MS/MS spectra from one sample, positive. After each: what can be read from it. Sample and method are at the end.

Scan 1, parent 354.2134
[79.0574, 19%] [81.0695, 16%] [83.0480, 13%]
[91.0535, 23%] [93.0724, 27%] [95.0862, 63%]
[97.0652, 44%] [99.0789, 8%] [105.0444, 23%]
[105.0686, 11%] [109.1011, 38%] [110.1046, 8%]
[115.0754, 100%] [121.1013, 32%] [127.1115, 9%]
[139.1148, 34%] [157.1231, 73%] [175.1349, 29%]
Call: Ion formula probably C15H32NO8+. Estimated probability 0.85. RT = 1.6 min

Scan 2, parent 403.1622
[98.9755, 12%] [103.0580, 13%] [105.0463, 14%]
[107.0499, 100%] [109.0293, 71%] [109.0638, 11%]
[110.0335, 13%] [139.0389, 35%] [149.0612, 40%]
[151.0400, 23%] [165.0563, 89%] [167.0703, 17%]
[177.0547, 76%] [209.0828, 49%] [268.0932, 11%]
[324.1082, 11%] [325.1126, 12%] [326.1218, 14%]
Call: C18H27O10+; most likely C18H26O10 as [M+H]+. No structure assigned. Estimated probability 0.83. RT = 2.2 min

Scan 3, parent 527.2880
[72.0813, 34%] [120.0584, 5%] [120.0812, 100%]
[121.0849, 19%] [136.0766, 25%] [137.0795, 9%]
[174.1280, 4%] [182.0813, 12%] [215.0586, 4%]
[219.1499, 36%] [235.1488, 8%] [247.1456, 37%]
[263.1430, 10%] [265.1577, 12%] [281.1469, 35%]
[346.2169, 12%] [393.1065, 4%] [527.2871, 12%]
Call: [M+H]+ of C28H38N4O6; a weak lead is Val-Phe-Val-Tyr, CC(C)C(N)C(=O)NC(Cc1ccccc1)C(=O)NC(C(=O)NC(Cc1ccc(O)cc1)C(=O)O)C(C)C or something close to it. Estimated probability 0.52. RT = 2.5 min.
Structure candidates for C28H38N4O6 [M+H]+, most likely first: Bilaid B, CC(C)C(NC(=O)C(N)Cc1ccccc1)C(=O)NC(C(=O)NC(Cc1ccc(O)cc1)C(=O)O)C(C)C, p=0.30; Val-Phe-Val-Tyr, CC(C)C(N)C(=O)NC(Cc1ccccc1)C(=O)NC(C(=O)NC(Cc1ccc(O)cc1)C(=O)O)C(C)C, p=0.10; none of these, p=0.60

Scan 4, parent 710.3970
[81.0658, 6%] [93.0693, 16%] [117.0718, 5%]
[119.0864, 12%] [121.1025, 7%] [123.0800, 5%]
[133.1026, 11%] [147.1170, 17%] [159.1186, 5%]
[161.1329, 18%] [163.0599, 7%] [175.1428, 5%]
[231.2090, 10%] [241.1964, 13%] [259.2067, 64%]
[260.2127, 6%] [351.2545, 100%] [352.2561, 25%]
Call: C33H60NO15+; most likely C33H56O15 as [M+NH4]+. No structure assigned. Estimated probability 0.79. RT = 3.0 min

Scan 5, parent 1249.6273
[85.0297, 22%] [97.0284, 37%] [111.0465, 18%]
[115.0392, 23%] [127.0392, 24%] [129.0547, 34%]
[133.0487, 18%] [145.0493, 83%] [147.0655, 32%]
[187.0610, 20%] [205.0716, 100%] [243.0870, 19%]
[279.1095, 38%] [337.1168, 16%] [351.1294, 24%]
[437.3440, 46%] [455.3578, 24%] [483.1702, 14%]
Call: Ion formula probably C60H97O27+. Estimated probability 0.88. RT = 3.1 min

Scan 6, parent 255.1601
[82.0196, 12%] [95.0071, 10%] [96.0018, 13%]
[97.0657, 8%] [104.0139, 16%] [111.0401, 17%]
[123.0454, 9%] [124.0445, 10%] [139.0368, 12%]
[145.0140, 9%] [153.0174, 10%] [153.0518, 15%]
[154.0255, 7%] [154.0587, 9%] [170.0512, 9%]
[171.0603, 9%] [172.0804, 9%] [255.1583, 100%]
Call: Composition C14H23O4+; not identified further. A better scan would help confirm this. Some main peaks are unassigned, so the spectrum may be mixed. RT = 3.2 min

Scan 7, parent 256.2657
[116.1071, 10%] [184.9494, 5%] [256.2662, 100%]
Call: Ion formula probably C16H34NO+. A better scan would help confirm this. Estimated probability 0.85. RT = 4.5 min.
Structure candidates for C16H33NO [M+H]+, most likely first: N-(3-methylbutyl)undecanamide, CCCCCCCCCCC(=O)NCCC(C)C, p=0.24; none of these, p=0.76

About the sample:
Instrument: Maxis II HD Bruker q-TOF
Study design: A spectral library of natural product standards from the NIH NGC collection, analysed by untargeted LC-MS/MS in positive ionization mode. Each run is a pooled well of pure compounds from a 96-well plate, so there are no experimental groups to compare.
Material: (2R,3R,4S,5S,6R)-2-[3-(2-hydroxyethyl)-4-(hydroxymethyl)hex-5-enoxy]-6-(hydroxymethyl)oxane-3,4,5-triol
Run type: standard
Project: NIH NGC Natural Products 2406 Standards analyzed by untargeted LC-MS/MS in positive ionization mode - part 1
